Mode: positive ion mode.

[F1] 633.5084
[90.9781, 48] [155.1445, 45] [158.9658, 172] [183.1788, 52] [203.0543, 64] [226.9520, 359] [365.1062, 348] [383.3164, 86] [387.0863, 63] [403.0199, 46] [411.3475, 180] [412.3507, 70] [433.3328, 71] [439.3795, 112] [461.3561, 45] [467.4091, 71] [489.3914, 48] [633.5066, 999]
Ion formula probably C37H70NaO6+. Retention time: 789 s.

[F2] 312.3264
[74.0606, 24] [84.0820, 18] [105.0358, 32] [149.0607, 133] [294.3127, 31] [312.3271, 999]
Ion formula probably C20H42NO+. Retention time: 614 s.

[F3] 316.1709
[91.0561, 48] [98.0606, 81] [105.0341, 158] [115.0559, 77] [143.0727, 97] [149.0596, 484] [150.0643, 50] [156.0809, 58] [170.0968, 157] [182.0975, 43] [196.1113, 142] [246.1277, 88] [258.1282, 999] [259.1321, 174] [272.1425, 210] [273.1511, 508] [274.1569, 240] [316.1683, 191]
Low-mass fragments fit 170.0968 C12H12N+, 156.0809 C11H10N+, 98.0606 C5H8NO+. No confident formula. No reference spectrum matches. Retention time: 366 s.

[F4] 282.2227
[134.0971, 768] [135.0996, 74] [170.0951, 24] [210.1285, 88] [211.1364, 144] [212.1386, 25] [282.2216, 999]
[M+H]+ of C20H27N; best candidate, uncertain: N-phenyl-4-(2,4,4-trimethylpentan-2-yl)aniline, CC(C)(C)CC(C)(C)c1ccc(Nc2ccccc2)cc1. Class: Benzene and substituted derivatives. Retention time: 530 s.
Structure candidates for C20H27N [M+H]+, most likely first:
- N-phenyl-4-(2,4,4-trimethylpentan-2-yl)aniline, CC(C)(C)CC(C)(C)c1ccc(Nc2ccccc2)cc1: 0.58
- DBDPA, CC(C)(C)c1ccc(Nc2ccc(C(C)(C)C)cc2)cc1: 0.10
- 4-(2-methylheptan-2-yl)-N-phenylaniline, CCCCCC(C)(C)c1ccc(Nc2ccccc2)cc1: 0.06
- something else: 0.26
Fragment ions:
- 134.0971 C9H12N+
- 210.1285 C15H16N+ loss of C5H12
- 211.1364 C15H17N+•
- 282.2216 C20H28N+ precursor

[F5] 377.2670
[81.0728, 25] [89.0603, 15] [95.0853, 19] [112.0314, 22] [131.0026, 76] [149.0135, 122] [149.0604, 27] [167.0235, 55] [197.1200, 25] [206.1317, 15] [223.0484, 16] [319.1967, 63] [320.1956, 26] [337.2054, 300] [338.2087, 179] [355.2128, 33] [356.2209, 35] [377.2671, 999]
Ion formula C21H38NaO4+; adduct and structure open. Another ion of the same compound would help confirm this. Retention time: 489 s.

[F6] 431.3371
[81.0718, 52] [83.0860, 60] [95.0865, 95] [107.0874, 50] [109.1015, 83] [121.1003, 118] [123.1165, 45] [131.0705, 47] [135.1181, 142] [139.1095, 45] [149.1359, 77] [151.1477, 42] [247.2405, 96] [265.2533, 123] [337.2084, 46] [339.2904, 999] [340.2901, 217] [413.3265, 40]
Tentatively [2-(2,3-dihydroxypropoxy)-3-hydroxypropyl] octadec-9-enoate, CCCCCCCCC=CCCCCCCCC(=O)OCC(CO)OCC(O)CO or a related isomer (C24H46O6, [M+H]+). Class: Glycerolipids. Retention time: 496 s.
Structure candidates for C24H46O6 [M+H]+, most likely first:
- Diglyceryl monooleate, CCCCCCCCC=CCCCCCCCC(=O)OCC(O)COCC(O)CO: 0.18
- [2-(2,3-dihydroxypropoxy)-3-hydroxypropyl] octadec-9-enoate, CCCCCCCCC=CCCCCCCCC(=O)OCC(CO)OCC(O)CO: 0.15
- CCCCCCCCC=CCCCCCCCC(=O)OC(CO)COCC(O)CO: 0.10
- something else: 0.57
Fragment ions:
- 83.0860 C6H11+
- 95.0865 C7H11+
- 109.1015 C8H13+
- 123.1165 C9H15+
- 131.0705 C6H11O3+
- 135.1181 C10H15+
- 265.2533 C18H33O+
- 339.2904 C21H39O3+ loss of C3H8O3

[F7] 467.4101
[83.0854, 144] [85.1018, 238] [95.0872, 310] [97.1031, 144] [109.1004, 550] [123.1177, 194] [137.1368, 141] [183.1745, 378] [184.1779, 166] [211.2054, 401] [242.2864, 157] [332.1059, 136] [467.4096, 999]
Low-mass fragments fit 123.1177 C9H15+, 85.1018 C6H13+, 83.0854 C6H11+. No confident formula. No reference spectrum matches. Retention time: 651 s.

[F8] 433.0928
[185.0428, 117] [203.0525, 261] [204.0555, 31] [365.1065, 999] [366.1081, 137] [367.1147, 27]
Tentative formulas, best first: C19H22NaO8S+, score 0.26. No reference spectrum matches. Retention time: 787 s.

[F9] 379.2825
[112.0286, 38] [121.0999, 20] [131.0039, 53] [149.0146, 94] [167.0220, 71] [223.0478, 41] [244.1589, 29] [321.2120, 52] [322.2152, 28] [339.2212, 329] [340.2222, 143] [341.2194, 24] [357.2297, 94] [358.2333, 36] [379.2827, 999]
Ion formula C21H40NaO4+; adduct and structure open. Another ion of the same compound would help confirm this. Retention time: 518 s.

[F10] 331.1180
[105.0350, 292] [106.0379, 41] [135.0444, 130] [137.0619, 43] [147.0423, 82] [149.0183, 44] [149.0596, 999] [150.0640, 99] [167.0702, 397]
Likely formula C18H18O6 ([M+H]+, ion C18H19O6+). Class: Benzene and substituted derivatives. Retention time: 355 s.
Structure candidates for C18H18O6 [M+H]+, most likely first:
- O=C(OCCOOCCOC(=O)c1ccccc1)c1ccccc1 (in silico): 0.11
- O=C(OCCOCCOC(=O)c1ccccc1O)c1ccccc1 (in silico): 0.04
- something else: 0.85
Fragment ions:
- 135.0444 C8H7O2+
- 149.0596 C9H9O2+
- 167.0702 C9H11O3+

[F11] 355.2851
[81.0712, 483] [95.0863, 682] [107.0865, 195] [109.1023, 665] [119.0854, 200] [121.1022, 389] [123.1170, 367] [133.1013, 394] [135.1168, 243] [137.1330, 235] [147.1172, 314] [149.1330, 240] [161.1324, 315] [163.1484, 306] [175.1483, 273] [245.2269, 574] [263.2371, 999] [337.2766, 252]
Likely formula C21H38O4 ([M+H]+, ion C21H39O4+). Retention time: 489 s.
Fragment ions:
- 81.0712 C6H9+
- 95.0863 C7H11+
- 107.0865 C8H11+
- 109.1023 C8H13+
- 119.0854 C9H11+
- 121.1022 C9H13+
- 123.1170 C9H15+
- 133.1013 C10H13+
- 135.1168 C10H15+
- 137.1330 C10H17+
- 147.1172 C11H15+
- 149.1330 C11H17+
- 161.1324 C12H17+
- 163.1484 C12H19+
- 175.1483 C13H19+
- 245.2269 C18H29+
- 263.2371 C18H31O+ loss of C3H8O3
- 337.2766 C21H37O3+ loss of H2O

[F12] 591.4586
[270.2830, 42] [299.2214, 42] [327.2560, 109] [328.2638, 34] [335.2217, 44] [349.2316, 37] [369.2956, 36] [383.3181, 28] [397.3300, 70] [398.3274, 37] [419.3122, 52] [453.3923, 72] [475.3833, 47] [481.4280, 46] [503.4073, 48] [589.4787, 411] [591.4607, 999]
Ion formula probably C34H64NaO6+. This scan alone may not settle the call. Retention time: 723 s.

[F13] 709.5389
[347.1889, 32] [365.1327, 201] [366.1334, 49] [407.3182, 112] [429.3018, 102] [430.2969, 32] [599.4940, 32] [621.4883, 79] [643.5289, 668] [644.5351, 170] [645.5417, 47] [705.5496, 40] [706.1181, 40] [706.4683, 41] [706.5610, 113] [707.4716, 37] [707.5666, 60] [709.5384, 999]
Ion formula probably C43H74NaO6+. Retention time: 762 s.
Fragment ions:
- 407.3182 C25H43O4+
- 429.3018 C27H41O4+
- 643.5289 C39H72NaO5+ loss of C4H2O
- 709.5384 C43H74NaO6+ precursor

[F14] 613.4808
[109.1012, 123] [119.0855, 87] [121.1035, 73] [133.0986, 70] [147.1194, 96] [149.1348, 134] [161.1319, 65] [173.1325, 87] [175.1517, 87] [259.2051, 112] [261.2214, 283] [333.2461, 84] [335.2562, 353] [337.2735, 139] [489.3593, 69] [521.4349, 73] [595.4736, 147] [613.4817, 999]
Ion formula C39H65O5+; adduct and structure open. This scan alone may not settle the call. Retention time: 610 s.

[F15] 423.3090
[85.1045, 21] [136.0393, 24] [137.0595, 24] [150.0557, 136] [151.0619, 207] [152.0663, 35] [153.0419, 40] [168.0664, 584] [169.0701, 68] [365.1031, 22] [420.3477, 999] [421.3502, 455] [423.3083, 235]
Low-mass fragments fit 168.0664 C8H10NO3+, 151.0619 C6H7N4O+. No confident formula. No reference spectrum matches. Retention time: 566 s.

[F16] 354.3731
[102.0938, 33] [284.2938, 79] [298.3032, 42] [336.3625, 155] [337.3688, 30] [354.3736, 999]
Ion formula probably C23H48NO+. Retention time: 659 s.

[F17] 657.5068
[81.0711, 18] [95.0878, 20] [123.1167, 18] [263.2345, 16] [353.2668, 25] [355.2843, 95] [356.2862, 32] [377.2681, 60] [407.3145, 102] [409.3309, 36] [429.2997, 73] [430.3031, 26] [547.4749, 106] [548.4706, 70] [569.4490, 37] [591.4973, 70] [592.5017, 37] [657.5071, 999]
Ion formula probably C39H70NaO6+. Retention time: 755 s.
Fragment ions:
- 81.0711 C6H9+
- 123.1167 C9H15+
- 263.2345 C16H32NaO+
- 353.2668 C19H38NaO4+
- 377.2681 C21H38NaO4+
- 407.3145 C23H44NaO4+
- 409.3309 C23H46NaO4+
- 429.2997 C25H42NaO4+
- 547.4749 C35H63O4+
- 591.4973 C35H68NaO5+ loss of C4H2O
- 657.5071 C39H70NaO6+ precursor

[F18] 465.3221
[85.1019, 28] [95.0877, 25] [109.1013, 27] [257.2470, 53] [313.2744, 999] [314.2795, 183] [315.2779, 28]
Ion formula probably C27H45O6+. Retention time: 569 s.
Fragment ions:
- 313.2744 C19H37O3+

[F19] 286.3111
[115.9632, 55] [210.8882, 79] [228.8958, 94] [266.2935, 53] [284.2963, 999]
Ion formula C18H40NO+; adduct and structure open. Retention time: 580 s.

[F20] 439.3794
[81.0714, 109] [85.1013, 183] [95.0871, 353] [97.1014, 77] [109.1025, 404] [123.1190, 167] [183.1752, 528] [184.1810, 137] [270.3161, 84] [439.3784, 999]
Low-mass fragments fit 97.1014 C7H13+, 85.1013 C6H13+. No confident formula. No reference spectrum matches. Retention time: 623 s.

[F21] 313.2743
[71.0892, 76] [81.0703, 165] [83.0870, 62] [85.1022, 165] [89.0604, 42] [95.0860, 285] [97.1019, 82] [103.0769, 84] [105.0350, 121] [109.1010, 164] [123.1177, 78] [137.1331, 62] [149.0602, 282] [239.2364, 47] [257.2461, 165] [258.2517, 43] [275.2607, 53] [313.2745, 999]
Probably MG 16:0, C19H38O4, as [M+H-H2O]+. Retention time: 508 s.
Fragment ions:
- 81.0703 C6H9+
- 85.1022 C6H13+
- 95.0860 C7H11+
- 97.1019 C7H13+
- 109.1010 C8H13+
- 123.1177 C9H15+
- 137.1331 C10H17+
- 313.2745 C19H37O3+ precursor

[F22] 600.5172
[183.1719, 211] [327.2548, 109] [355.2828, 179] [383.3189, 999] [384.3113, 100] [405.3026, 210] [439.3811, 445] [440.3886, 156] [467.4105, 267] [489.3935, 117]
Tentative formulas, best first: C42H66NO+, score 0.12. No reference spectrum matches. Retention time: 743 s.

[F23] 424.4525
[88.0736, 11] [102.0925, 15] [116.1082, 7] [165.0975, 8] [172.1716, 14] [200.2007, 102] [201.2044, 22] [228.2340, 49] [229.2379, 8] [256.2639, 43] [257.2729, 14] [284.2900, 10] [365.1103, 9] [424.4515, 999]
Low-mass fragments fit 116.1082 C6H14NO+, 102.0925 C5H12NO+. No confident formula. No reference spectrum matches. Retention time: 685 s.

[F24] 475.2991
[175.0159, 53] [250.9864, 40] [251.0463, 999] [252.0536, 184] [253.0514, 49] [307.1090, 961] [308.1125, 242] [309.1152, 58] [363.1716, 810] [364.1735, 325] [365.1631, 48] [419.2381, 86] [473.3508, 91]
Ion formula probably C28H44O4P+. The call may need more than this one scan. Retention time: 629 s.

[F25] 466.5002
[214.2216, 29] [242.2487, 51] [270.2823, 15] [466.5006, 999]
Ion formula probably C31H64NO+. Retention time: 756 s.
Structure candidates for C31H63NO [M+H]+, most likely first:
- N-tetradecylheptadecanamide, CCCCCCCCCCCCCCCCC(=O)NCCCCCCCCCCCCCC: 0.10
- N-methyl-N-octadecyldodecanamide, CCCCCCCCCCCCCCCCCCN(C)C(=O)CCCCCCCCCCC: 0.05
- something else: 0.85
Fragment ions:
- 242.2487 C15H32NO+
- 466.5006 C31H64NO+ precursor

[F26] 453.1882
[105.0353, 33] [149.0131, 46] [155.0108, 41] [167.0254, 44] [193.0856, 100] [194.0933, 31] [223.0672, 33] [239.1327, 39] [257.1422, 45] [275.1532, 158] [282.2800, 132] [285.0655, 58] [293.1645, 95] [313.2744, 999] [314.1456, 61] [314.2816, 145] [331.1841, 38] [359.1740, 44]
Ion formula probably C24H30NaO7+. This scan alone may not settle the call. Some main peaks are unassigned, so the spectrum may be mixed. Retention time: 418 s.

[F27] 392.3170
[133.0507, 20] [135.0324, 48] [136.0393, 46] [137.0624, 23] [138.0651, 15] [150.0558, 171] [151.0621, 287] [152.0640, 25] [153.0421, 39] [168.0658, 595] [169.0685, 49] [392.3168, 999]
Likely formula C24H41NO3 ([M+H]+, ion C24H42NO3+). Retention time: 529 s.
Structure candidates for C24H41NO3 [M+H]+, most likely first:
- CCCCCCCCCCCCCCCCOc1ccc(C=NO)cc1OC (in silico): 0.14
- something else: 0.86
Fragment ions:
- 136.0393 C7H6NO2+
- 150.0558 C8H8NO2+
- 168.0658 C8H10NO3+
- 392.3168 C24H42NO3+ precursor

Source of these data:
Source given for the study: food metagenome
Acquired on: maXis
Study design: A survey of commercially available and homemade beverages (beer, wine, spirits, coffee, tea, milk, juices, soda, kombucha) profiled by untargeted LC-MS/MS for a global foodomics reference. Samples are different beverage types without designed replicates or interventions.
Preparation in this study: Standard global foodomics ethanol extraction; C18 reversed-phase UHPLC; Bruker maXis Impact QTOF, positive polarity LC-MS/MS.
Run details: method: C18 RP-UHPLC, positive mode, Bruker maXis Impact; extract: ethanol extraction
Title: GFOP beverage
